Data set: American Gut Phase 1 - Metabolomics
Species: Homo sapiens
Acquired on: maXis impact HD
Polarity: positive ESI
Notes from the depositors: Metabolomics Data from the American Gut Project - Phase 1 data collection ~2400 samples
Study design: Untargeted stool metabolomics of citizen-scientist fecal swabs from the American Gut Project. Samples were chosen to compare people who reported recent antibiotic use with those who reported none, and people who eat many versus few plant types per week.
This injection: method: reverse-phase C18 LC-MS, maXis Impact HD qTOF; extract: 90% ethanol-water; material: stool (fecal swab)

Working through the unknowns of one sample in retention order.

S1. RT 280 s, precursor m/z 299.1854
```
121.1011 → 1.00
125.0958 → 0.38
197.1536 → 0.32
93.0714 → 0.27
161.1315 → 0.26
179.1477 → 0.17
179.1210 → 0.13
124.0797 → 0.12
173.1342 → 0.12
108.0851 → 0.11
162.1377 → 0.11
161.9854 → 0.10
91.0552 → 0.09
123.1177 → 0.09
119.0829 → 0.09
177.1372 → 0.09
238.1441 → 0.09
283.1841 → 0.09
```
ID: C16H27O5+; most likely C16H26O5 as [M+H]+. No structure assigned.
Ranked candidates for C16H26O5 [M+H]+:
COC1OC(OC(C)=O)C23OCCC2C(C)CCC3C1C: 20%
CC(=O)OCCCC12OC1(C)CC(OC(C)=O)CC2(C)C: 10%
[(E)-12-acetyloxy-6-oxododec-7-enyl] acetate, CC(=O)OCCCCC=CC(=O)CCCCCOC(C)=O: 3%
other: 67%
Peaks:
197.1536 = C12H21O2+ (C4H6O3 lost)
161.1315 = C12H17+ (C4H10O5 lost)
125.0958 = C8H13O+ (C8H14O4 lost)
121.1011 = C9H13+ (C7H14O5 lost)

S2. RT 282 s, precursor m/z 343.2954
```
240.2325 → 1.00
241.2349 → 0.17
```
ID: Composition C19H39N2O3+; not identified further. Class: Carboxylic acids and derivatives. A better scan would help confirm this.
Peaks:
240.2325 = C15H30NO+ (C4H9NO2 lost)

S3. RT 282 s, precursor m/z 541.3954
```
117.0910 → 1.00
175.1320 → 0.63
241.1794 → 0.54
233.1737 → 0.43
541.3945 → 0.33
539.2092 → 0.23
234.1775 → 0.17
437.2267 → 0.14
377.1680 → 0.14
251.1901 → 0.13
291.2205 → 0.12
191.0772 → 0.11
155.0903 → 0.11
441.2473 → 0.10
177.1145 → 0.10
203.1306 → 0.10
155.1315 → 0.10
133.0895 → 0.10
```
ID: Likely PPG (9), CC(O)COC(C)COC(C)COC(C)COC(C)COC(C)COC(C)COC(C)COC(C)CO (C27H56O10, [M+H]+). Class: Organooxygen compounds.
Ranked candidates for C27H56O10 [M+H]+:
PPG (9), CC(O)COC(C)COC(C)COC(C)COC(C)COC(C)COC(C)COC(C)COC(C)CO: 83%
other: 17%
Peaks:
541.3945 = precursor
241.1794 = C14H25O3+
233.1737 = C12H25O4+
175.1320 = C9H19O3+
117.0910 = C6H13O2+

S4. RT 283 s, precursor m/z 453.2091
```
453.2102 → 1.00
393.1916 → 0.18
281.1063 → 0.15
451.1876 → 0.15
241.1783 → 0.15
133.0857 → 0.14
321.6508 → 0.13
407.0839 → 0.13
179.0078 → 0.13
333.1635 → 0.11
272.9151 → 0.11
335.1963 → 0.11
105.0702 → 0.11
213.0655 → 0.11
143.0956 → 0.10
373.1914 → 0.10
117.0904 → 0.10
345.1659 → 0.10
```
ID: Ion formula probably C21H34NaO9+. A better scan would help confirm this.

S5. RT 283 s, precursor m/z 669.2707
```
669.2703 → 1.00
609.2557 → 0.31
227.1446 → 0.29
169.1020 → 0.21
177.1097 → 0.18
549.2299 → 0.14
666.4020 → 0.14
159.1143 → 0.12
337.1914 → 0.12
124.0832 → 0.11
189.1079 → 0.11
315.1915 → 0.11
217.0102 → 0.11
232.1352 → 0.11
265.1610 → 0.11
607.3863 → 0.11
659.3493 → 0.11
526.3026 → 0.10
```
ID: No formula scored well. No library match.

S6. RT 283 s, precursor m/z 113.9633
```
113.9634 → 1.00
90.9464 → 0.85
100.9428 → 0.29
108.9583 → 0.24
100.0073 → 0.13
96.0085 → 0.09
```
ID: Likely inorganic or metal-containing ion. A better scan would help confirm this.

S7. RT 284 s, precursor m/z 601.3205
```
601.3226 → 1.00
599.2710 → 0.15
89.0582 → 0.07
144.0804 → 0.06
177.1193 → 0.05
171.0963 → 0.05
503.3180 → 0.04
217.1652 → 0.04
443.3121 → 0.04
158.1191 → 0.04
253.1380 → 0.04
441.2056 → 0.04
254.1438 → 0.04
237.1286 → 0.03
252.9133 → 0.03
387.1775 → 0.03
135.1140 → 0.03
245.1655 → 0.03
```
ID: Fragments with one fitting formula: 144.0804 C10H10N+. No formula scored well. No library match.

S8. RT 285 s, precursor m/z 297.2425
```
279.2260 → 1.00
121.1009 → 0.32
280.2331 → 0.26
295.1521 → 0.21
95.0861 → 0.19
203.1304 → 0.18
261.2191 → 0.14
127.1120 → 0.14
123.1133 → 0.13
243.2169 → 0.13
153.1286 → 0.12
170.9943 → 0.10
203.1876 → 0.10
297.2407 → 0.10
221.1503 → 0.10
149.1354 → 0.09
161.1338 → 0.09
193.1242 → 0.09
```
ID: Composition C18H33O3+; not identified further. Much of the strong signal is not assigned to this ion.

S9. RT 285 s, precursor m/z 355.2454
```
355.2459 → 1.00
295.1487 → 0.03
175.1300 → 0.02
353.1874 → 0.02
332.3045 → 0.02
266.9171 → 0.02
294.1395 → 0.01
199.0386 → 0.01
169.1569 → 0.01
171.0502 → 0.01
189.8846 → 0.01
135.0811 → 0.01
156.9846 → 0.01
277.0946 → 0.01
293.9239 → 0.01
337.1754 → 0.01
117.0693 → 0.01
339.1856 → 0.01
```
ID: Composition C18H36NaO5+; not identified further. This ion alone may not settle the call.

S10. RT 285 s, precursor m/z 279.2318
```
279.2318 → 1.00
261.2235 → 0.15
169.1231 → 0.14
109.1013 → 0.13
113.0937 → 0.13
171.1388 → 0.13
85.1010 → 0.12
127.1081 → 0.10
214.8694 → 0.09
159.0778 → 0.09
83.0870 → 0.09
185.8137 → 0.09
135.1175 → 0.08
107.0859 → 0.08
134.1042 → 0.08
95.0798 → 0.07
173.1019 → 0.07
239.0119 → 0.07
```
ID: Ion formula probably C18H31O2+.

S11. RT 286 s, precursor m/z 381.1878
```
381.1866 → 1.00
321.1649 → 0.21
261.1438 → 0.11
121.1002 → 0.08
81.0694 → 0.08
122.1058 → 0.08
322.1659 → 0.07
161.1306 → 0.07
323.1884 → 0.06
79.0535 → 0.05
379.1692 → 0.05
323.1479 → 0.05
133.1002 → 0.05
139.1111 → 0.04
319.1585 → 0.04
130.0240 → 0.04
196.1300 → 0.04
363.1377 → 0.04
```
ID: Ion formula probably C18H30NaO7+.

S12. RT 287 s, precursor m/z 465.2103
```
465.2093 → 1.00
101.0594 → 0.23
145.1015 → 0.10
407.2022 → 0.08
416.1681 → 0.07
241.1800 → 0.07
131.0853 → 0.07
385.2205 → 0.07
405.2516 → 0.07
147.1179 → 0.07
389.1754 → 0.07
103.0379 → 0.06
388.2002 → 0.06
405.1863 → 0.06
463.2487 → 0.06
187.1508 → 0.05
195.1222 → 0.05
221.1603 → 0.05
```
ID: Ion formula probably C22H34NaO9+. A better scan would help confirm this.

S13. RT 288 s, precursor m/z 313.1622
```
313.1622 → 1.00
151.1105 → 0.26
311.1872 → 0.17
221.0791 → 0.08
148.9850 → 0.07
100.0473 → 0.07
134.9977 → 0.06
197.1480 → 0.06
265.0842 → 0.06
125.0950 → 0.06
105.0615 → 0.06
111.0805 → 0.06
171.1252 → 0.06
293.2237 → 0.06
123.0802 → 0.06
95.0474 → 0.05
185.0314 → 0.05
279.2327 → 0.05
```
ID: Mass differences fit C6H10O5 to 151.1105. Fragments with one fitting formula: 111.0805 C7H11O+. No formula scored well. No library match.

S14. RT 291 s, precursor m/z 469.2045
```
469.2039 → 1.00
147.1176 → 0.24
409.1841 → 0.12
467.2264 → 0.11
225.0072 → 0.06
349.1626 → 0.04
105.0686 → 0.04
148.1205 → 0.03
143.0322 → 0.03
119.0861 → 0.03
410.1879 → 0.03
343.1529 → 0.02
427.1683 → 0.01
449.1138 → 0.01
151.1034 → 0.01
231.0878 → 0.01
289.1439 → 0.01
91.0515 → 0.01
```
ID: Ion formula probably C21H34NaO10+. A better scan would help confirm this.

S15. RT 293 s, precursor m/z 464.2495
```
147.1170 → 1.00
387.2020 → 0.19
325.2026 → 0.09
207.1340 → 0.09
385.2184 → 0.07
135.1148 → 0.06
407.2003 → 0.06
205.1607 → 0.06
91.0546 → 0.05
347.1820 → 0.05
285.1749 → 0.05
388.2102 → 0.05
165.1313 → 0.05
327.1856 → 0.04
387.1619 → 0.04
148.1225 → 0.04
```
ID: C21H38NO10+; most likely C21H34O10 as [M+NH4]+. No structure assigned. A better scan would help confirm this.
Peaks:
387.2020 = C19H31O8+ (C2H7NO2 lost)
387.1619 = C18H27O9+ (C3H11NO lost)
147.1170 = C11H15+
91.0546 = C7H7+
